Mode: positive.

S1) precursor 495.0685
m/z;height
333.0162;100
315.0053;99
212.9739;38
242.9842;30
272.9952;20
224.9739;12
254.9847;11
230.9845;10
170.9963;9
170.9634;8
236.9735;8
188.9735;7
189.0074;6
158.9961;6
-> Precursor loses C6H10O5 to 333.0162, C6H12O6 to 315.0053. No confident formula. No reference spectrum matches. Observed at 0.4 min.

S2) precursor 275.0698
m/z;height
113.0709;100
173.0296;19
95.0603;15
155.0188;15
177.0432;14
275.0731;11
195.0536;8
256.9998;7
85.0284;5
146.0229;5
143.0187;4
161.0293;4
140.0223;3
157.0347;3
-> Small ions: 113.0709 C5H9N2O+, 95.0603 C5H7N2+, 85.0284 C4H5O2+. No confident formula. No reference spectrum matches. Observed at 0.4 min.

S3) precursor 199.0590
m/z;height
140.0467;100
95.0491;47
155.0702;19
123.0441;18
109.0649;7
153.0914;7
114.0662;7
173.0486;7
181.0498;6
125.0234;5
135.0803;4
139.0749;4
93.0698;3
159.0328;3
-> Precursor loses CO2 to 155.0702. Small ions: 155.0702 C8H11O3+, 123.0441 C7H7O2+, 109.0649 C7H9O+, 95.0491 C6H7O+. Candidate ion formulas, none certain: C8H8N4NaO+, score 0.18. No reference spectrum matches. Observed at 0.9 min.

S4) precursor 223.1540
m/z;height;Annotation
85.0649;100;C5H9O+
103.0754;72;C5H11O2+
121.0859;52;C5H13O3+
223.1540;49;C10H23O5+ (precursor)
205.1435;14;C10H21O4+ (H2O lost)
87.0805;7;C5H11O+
186.0901;6;
133.0860;4;C6H13O3+ (C4H10O2 lost)
175.1329;3;
157.1223;3;
117.0912;3;
101.0597;2;
115.0753;2;
185.0820;2;
-> Tentatively CC(CO)(CO)COCC(C)(CO)CO (C10H22O5, [M+H]+). Observed at 1.0 min.
Possible structures for C10H22O5 [M+H]+ (probability): CC(CO)(CO)COCC(C)(CO)CO, p=53%; CCC(O)(CO)COCC(O)(CC)CO, p=5%; not listed, p=42%

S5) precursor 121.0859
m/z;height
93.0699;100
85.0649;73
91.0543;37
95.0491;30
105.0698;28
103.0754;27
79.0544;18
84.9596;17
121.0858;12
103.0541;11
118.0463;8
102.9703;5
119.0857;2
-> The ion is C5H13O3+. May be an in-source fragment. Observed at 1.0 min.

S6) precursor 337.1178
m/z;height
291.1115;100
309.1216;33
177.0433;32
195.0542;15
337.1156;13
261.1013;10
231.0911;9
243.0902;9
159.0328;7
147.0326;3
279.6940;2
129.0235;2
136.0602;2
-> Likely metal adduct ion. Observed at 1.0 min.

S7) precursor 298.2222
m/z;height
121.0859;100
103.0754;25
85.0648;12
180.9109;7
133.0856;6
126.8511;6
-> Small ions: 121.0859 C5H13O3+, 85.0648 C5H9O+. No confident formula. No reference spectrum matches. Observed at 1.1 min.

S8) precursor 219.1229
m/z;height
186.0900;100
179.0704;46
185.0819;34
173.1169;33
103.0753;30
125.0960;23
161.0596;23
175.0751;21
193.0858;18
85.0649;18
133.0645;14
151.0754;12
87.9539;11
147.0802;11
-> Tentative composition C10H19O5+. This ion alone may not settle the call. Observed at 1.1 min.

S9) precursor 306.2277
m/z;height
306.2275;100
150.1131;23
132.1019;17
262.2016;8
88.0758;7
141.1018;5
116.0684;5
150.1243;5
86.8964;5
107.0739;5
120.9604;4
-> Small ions: 141.1018 C7H13N2O+, 132.1019 C6H14NO2+, 88.0758 C4H10NO+. No confident formula. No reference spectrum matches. Observed at 2.0 min.

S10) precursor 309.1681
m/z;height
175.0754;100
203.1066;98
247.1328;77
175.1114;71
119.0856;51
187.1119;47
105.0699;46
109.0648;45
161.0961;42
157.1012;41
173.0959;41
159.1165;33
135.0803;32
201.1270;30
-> Small ions: 159.1165 C12H15+, 157.1012 C12H13+, 119.0856 C9H11+, 109.0648 C7H9O+, 105.0699 C8H9+. No confident formula. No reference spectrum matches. Observed at 2.2 min.

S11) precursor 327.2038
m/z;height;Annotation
89.0597;100;
133.0859;47;
211.0749;38;
309.1669;17;
253.0849;14;
177.1121;11;
87.0443;8;C4H7O2+
309.1347;7;
135.0806;7;
225.0907;7;
201.0424;6;
267.0960;5;
93.0693;5;C7H9+
212.0381;4;
-> Tentative composition C18H28N2NaO2+. This ion alone may not settle the call. Observed at 2.3 min.

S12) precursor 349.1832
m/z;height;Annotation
349.1837;100;C14H30NaO8+ (precursor)
123.0440;16;C7H7O2+
303.0850;15;
151.0389;10;C8H7O3+
147.0437;4;C9H7O2+
285.0753;4;
127.0867;3;
274.9506;3;
193.0501;3;
-> [M+Na]+ of C14H30O8, probably heptaethylene glycol, OCCOCCOCCOCCOCCOCCOCCO. Class: Organooxygen compounds. This ion alone may not settle the call. Observed at 2.3 min.

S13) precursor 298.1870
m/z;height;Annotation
87.0441;100;C4H7O2+
89.0598;14;C4H9O2+
103.0753;14;C5H11O2+
104.0787;7;
90.0630;5;
133.0858;4;C6H13O3+
134.0891;2;
240.1285;2;
178.8681;1;
98.9305;1;
197.2252;1;
-> Ion C12H28NO7+, likely [M+NH4]+ of C12H24O7; structure open. Observed at 2.4 min.
Possible structures for C12H24O7 [M+NH4]+ (probability): COCCOCCOCCOCCOCC(=O)OC, p=12%; COCCOCCOCCOCC(=O)OCCOC (in silico), p=9%; not listed, p=79%

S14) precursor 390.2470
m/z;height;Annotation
91.0542;100;C7H7+
149.0598;68;C9H9O2+
87.0441;45;C4H7O2+
390.2506;30;C19H36NO7+ (precursor)
89.0596;17;C4H9O2+
105.0338;11;C7H5O+
125.0961;11;C8H13O+
175.0964;11;C8H15O4+
133.0863;10;C6H13O3+
107.0853;9;C8H11+
131.0700;9;C6H11O3+
373.2207;9;
150.0632;7;
195.1230;7;C8H19O5+
-> Tentatively OCCOCCOCCOCCOCCOCCOCc1ccccc1 (C19H32O7, [M+NH4]+). Class: Benzene and substituted derivatives. Observed at 3.8 min.
Possible structures for C19H32O7 [M+NH4]+ (probability): OCCOCCOCCOCCOCCOCCOCc1ccccc1, p=68%; not listed, p=32%

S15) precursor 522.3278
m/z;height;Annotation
91.0542;100;C7H7+ benzyl/tropylium
87.0441;83;C4H7O2+
89.0598;40;C4H9O2+ (*CCOCCO)
133.0858;24;C6H13O3+ (*CCOCCOCCO)
131.0701;11;C6H11O3+
175.0965;8;C8H15O4+
177.1122;6;C8H17O4+ (*CCOCCOCCOCCO)
505.2997;6;C25H45O10+ (NH3 lost)
117.0700;3;
223.1330;3;
113.0596;3;
105.0699;2;
219.1230;2;
117.0911;2;
-> [M+NH4]+ of C25H44O10, probably OCCOCCOCCOCCOCCOCCOCCOCCOCCOCc1ccccc1. Class: Benzene and substituted derivatives. Observed at 3.9 min.
Possible structures for C25H44O10 [M+NH4]+ (probability): OCCOCCOCCOCCOCCOCCOCCOCCOCCOCc1ccccc1, p=74%; not listed, p=26%

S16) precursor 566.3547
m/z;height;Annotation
87.0441;100;C4H7O2+
91.0542;94;C7H7+ benzyl/tropylium
89.0598;49;C4H9O2+ (*CCOCCO)
133.0858;28;C6H13O3+ (*CCOCCOCCO)
184.0736;19;C9H12O4+•
131.0705;15;C6H11O3+
175.0963;8;C8H15O4+
177.1121;8;C8H17O4+ (*CCOCCOCCOCCO)
549.3267;5;C27H49O11+ (NH3 lost)
117.0697;4;C9H9+
167.0698;4;C9H11O3+
113.0601;4;
117.0910;4;
223.1332;4;
-> [M+NH4]+ of C27H48O11, probably OCCOCCOCCOCCOCCOCCOCCOCCOCCOCCOCc1ccccc1. Class: Benzene and substituted derivatives. Observed at 4.0 min.
Possible structures for C27H48O11 [M+NH4]+ (probability): OCCOCCOCCOCCOCCOCCOCCOCCOCCOCCOCc1ccccc1, p=74%; not listed, p=26%

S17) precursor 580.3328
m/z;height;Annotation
149.0598;100;C9H9O2+ (*CCOC(=O)c1ccccc1)
105.0335;14;C7H5O+ benzoyl
89.0598;11;C4H9O2+ (*CCOCCO)
133.0859;5;C6H13O3+ (*CCOCCOCCO)
87.0441;2;
193.0858;1;
-> [M+NH4]+ of C27H46O12, probably O=C(OCCOCCOCCOCCOCCOCCOCCOCCOCCOCCO)c1ccccc1. Class: Benzene and substituted derivatives. Observed at 4.0 min.
Possible structures for C27H46O12 [M+NH4]+ (probability): O=C(OCCOCCOCCOCCOCCOCCOCCOCCOCCOCCO)c1ccccc1, p=71%; not listed, p=29%

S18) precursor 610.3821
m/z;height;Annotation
87.0441;100;C4H7O2+
91.0543;97;C7H7+ benzyl/tropylium
89.0597;52;C4H9O2+ (*CCOCCO)
133.0862;23;C6H13O3+ (*CCOCCOCCO)
131.0701;21;C6H11O3+
177.1123;9;C8H17O4+ (*CCOCCOCCOCCO)
175.0965;6;C8H15O4+
151.1858;5;
576.5634;5;
589.4033;5;
-> [M+NH4]+ of C29H52O12, probably OCCOCCOCCOCCOCCOCCOCCOCCOCCOCCOCCOCc1ccccc1. Class: Benzene and substituted derivatives. Observed at 4.0 min.
Possible structures for C29H52O12 [M+NH4]+ (probability): OCCOCCOCCOCCOCCOCCOCCOCCOCCOCCOCCOCc1ccccc1, p=73%; not listed, p=27%

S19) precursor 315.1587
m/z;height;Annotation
187.0753;100;C12H11O2+
315.1591;26;C19H23O4+ (precursor)
199.0754;11;C13H11O2+
213.0908;9;C14H13O2+
269.1533;9;C18H21O2+ (CH2O2 lost)
227.1429;5;C16H19O+ (C3H4O3 lost)
283.0965;3;
157.0650;3;
171.0806;2;
145.0647;2;
81.0701;2;
225.1281;2;
95.0856;2;
209.1322;1;
-> Tentatively CC(=O)c1ccc2c(c1)C(=O)CC1C(C)(C(=O)O)CCCC21C (C19H22O4, [M+H]+). Class: Prenol lipids. Observed at 4.5 min.
Possible structures for C19H22O4 [M+H]+ (probability): CC(=O)c1ccc2c(c1)C(=O)CC1C(C)(C(=O)O)CCCC21C, p=59%; not listed, p=41%

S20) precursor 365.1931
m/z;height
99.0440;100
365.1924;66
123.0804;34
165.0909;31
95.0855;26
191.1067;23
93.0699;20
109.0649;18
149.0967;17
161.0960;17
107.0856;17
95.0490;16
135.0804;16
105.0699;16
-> Small ions: 123.0804 C8H11O+, 109.0649 C7H9O+, 107.0856 C8H11+, 105.0699 C8H9+, 99.0440 C5H7O2+, 95.0855 C7H11+, 95.0490 C6H7O+, 93.0699 C7H9+. Candidate ion formulas, none certain: C16H33N2O3S2+, score 0.13. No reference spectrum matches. Observed at 4.5 min.

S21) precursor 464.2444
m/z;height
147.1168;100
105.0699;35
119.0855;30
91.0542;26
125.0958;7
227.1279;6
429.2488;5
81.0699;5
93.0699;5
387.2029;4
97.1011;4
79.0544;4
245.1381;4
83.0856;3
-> Small ions: 147.1168 C11H15+, 125.0958 C8H13O+, 119.0855 C9H11+, 105.0699 C8H9+, 93.0699 C7H9+, 91.0542 C7H7+, 81.0699 C6H9+. Candidate ion formulas, none certain: C28H34NO5+, score 0.19. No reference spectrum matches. Observed at 4.9 min.

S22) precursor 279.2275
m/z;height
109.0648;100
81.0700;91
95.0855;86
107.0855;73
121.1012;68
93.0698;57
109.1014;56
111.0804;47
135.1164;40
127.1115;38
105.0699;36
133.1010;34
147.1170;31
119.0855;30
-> Small ions: 127.1115 C8H15O+. Candidate ion formulas, none certain: C13H31N2O4+, score 0.24. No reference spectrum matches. Observed at 5.0 min.

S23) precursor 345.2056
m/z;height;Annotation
203.1066;100;C13H15O2+
345.2059;22;C21H29O4+ (precursor)
171.0803;14;C12H11O+
227.1430;10;C16H19O+
285.1846;9;C19H25O2+ (C2H4O2 lost)
215.1068;5;C14H15O2+
157.1013;4;C12H13+
267.1743;4;C19H23O+ (C2H6O3 lost)
95.0854;4;C7H11+
119.0854;3;
93.0700;3;
109.1010;3;
159.1165;3;
133.1012;3;
-> Ion C21H29O4+, likely [M+H]+ of C21H28O4; structure open. Class: Prenol lipids. Observed at 5.1 min.
Possible structures for C21H28O4 [M+H]+ (probability): Methyl 15-hydroxy-7-oxodehydroabietate, COC(=O)C1(C)CCCC2(C)c3ccc(C(C)(C)O)cc3C(=O)CC12, p=28%; COC(=O)C1(C)CCCC2(C)c3cc(OC)c(C(C)=O)cc3CCC12, p=10%; not listed, p=62%

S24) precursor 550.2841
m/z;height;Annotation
173.1325;100;C13H17+
145.1011;34;C11H13+
131.0855;30;C10H11+
117.0698;28;C9H9+
119.0857;10;C9H11+
233.1540;9;C15H21O2+
91.0543;9;C7H7+
79.0545;8;C6H7+
93.0700;8;C7H9+
95.0856;8;C7H11+
107.0856;8;C8H11+
105.0698;6;C8H9+
81.0702;5;C6H9+
144.0930;2;
-> Ion C25H44NO12+, likely [M+NH4]+ of C25H40O12; structure open. Observed at 5.1 min.

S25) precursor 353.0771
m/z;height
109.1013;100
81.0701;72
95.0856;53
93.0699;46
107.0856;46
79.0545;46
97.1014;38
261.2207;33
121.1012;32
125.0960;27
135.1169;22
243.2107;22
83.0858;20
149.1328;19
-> Small ions: 149.1328 C11H17+, 135.1169 C10H15+, 125.0960 C8H13O+, 121.1012 C9H13+, 109.1013 C8H13+, 107.0856 C8H11+, 97.1014 C7H13+, 95.0856 C7H11+, 93.0699 C7H9+, 83.0858 C6H11+, 81.0701 C6H9+, 79.0545 C6H7+. No confident formula. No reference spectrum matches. Observed at 5.5 min.

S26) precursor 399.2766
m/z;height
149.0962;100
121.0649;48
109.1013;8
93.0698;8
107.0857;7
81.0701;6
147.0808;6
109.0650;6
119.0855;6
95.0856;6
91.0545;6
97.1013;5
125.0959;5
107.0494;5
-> Small ions: 149.0962 C10H13O+, 125.0959 C8H13O+, 121.0649 C8H9O+, 119.0855 C9H11+, 109.1013 C8H13+, 109.0650 C7H9O+, 107.0857 C8H11+, 97.1013 C7H13+, 95.0856 C7H11+, 93.0698 C7H9+, 91.0545 C7H7+, 81.0701 C6H9+. No confident formula. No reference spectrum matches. Observed at 5.7 min.

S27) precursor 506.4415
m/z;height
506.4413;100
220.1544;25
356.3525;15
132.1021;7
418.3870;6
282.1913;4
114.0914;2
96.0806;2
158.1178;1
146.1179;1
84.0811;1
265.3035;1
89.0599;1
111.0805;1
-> Candidate ion formulas, none certain: C28H60NO6+, score 0.88. If C28H60NO6+: fragment formulas: 356.3525 C22H46NO2+, 282.1913 C12H28NO6+, 220.1544 C10H22NO4+, 158.1178 C8H16NO2+. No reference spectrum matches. Observed at 5.7 min.

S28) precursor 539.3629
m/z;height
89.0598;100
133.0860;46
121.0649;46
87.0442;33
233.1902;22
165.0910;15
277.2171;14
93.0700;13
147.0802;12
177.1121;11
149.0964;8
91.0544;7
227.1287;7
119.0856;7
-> Small ions: 165.0910 C10H13O2+, 149.0964 C10H13O+, 133.0860 C6H13O3+, 121.0649 C8H9O+, 119.0856 C9H11+, 93.0700 C7H9+, 91.0544 C7H7+, 89.0598 C4H9O2+, 87.0442 C4H7O2+. No confident formula. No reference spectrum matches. Observed at 5.9 min.

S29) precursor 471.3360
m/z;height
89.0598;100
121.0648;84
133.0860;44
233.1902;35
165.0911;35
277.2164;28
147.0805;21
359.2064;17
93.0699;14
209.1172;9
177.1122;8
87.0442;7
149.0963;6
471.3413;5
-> Small ions: 165.0911 C10H13O2+, 149.0963 C10H13O+, 133.0860 C6H13O3+, 121.0648 C8H9O+, 93.0699 C7H9+, 89.0598 C4H9O2+, 87.0442 C4H7O2+. No confident formula. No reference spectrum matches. Observed at 6.0 min.

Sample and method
Species named by the depositors: Homo sapiens
Mass spectrometer: Q Exactive
This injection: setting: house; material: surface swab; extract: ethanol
Study: Homechem LCMS data
Tags: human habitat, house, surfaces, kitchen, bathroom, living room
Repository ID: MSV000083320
